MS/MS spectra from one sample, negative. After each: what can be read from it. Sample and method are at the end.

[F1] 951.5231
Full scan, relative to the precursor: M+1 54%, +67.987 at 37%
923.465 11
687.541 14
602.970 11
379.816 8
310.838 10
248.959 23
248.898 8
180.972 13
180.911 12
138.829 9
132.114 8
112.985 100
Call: A weak lead: PI 38:5, C47H81O13P, [M-H+HCOONa]-. Another ion of the same compound would help confirm this. Confidence 0.66. It comes off at 6.4 min. CE 35.
Fragment ions: 112.985 = C2H2NaO4-

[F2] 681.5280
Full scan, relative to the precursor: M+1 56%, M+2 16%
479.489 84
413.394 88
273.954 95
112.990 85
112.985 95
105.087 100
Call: Ion formula C40H73O8-; adduct and structure open. A better scan would help confirm this. Much of the strong signal is not assigned to this ion. It comes off at 6.3 min. CE 35.

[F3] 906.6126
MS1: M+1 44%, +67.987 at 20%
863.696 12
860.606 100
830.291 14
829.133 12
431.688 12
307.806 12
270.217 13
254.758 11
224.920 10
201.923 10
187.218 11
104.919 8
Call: Ion formula probably C51H89NO10P-. A better scan would help confirm this. Confidence 0.73. It comes off at 6.3 min. CE 35.
Fragment ions: 860.606 = C50H87NO8P-

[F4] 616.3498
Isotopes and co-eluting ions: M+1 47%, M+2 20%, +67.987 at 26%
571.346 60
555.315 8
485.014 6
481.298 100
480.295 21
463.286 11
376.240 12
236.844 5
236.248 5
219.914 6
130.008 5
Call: Candidate ion formulas, none certain: C34H50NO9- (79% of fragment height). It comes off at 6.4 min. CE 35.

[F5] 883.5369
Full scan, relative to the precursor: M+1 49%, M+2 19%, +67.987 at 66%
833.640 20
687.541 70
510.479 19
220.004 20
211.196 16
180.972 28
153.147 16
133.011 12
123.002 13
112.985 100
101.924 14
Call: Ion formula probably C47H80O13P-. A better scan would help confirm this. Much of the strong signal is not assigned to this ion. It comes off at 6.4 min. CE 35.

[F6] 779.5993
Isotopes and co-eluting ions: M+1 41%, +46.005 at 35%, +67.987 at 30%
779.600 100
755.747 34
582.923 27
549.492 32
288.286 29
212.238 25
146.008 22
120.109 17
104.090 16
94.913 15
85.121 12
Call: Ion formula probably C46H83O9-. A better scan would help confirm this. Much of the strong signal is not assigned to this ion. It comes off at 6.4 min. CE 35.

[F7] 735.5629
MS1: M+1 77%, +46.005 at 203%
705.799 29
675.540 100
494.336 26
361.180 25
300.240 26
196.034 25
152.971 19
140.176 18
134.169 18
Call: A weak lead: PE-Cer 35:0;O2, C37H77N2O6P, [M+CH3COO]-. A better scan would help confirm this. Confidence 0.53. It comes off at 6.4 min. CE 35.
Fragment ions: 675.540 = C37H76N2O6P-

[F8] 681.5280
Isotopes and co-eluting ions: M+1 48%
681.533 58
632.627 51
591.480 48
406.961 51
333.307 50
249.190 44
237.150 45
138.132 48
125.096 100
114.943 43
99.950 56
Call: Ion formula C40H73O8-; adduct and structure open. A better scan would help confirm this. Much of the strong signal is not assigned to this ion. It comes off at 6.4 min. CE 35.

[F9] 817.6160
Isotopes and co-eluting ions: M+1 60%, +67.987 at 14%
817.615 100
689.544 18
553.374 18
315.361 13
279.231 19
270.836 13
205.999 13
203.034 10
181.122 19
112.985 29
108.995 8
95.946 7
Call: Ion formula probably C49H85O9-. A better scan would help confirm this. Confidence 0.87. It comes off at 6.4 min. CE 35.
Fragment ions: 817.615 = C49H85O9- precursor | 689.544 = C46H73O4- | 553.374 = C31H53O8- | 279.231 = C18H31O2- | 203.034 = C11H7O4- | 181.122 = C11H17O2-

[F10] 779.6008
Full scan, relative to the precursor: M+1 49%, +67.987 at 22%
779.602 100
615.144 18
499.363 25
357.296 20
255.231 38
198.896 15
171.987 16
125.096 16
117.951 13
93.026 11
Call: Ion formula C46H83O9-; adduct and structure open. A better scan would help confirm this. It comes off at 6.3 min. CE 35.

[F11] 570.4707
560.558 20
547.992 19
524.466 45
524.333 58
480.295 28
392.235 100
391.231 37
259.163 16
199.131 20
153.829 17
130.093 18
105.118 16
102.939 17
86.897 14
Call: Ion formula probably C33H64NO6-. A better scan would help confirm this. Much of the strong signal is not assigned to this ion. The spectrum may be mixed. It comes off at 6.3 min. CE 35.

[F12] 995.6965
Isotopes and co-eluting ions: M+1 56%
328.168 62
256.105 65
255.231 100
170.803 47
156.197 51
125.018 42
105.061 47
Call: A weak lead: PI O-47:5, C56H101O12P, [M-H]-. Confidence 0.52. It comes off at 6.4 min. CE 35.
Fragment ions: 255.231 = C16H31O2-

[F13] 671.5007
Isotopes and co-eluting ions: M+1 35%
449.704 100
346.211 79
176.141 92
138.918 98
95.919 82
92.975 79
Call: Reads as inorganic or metal-containing ion. Confidence 0.65. It comes off at 6.4 min. CE 35.

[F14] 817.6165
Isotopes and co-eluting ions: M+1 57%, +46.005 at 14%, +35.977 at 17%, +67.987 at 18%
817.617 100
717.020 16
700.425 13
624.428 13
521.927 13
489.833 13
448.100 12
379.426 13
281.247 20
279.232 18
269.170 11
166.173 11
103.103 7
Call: Ion formula probably C49H85O9-. A better scan would help confirm this. It comes off at 6.3 min. CE 35.

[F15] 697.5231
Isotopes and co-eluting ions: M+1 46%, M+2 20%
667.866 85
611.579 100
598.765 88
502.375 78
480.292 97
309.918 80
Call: Reads as inorganic or metal-containing ion. Confidence 0.65. It comes off at 6.4 min. CE 35.

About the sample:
Organism: Homo sapiens
Mass spectrometer: Obitrap ID-X Tribrid
Material: tibial bone
Decomposition stage: Fresh
Time: 2-10 days (fresh, pre-placement)
Clinical group: deceased body donor
Method: HILIC, negative ESI, metabolomics
Project: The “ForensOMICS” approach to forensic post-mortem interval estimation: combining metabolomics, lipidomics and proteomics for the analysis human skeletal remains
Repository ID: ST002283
